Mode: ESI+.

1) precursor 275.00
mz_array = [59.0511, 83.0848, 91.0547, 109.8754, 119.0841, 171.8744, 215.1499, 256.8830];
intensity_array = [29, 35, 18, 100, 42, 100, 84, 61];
Likely inorganic or metal-containing ion. This scan alone may not settle the call. Eluted at 844 s.

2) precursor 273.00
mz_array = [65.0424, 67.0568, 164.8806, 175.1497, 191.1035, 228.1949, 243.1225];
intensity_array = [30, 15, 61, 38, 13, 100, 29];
Likely inorganic or metal-containing ion. This scan alone may not settle the call. Eluted at 844 s.

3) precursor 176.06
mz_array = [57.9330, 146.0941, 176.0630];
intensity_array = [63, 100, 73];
Likely inorganic or metal-containing ion. This scan alone may not settle the call. Eluted at 845 s.

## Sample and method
MS platform: ABI Sciex 5600 TripleTOF
Run type: standard
Sample: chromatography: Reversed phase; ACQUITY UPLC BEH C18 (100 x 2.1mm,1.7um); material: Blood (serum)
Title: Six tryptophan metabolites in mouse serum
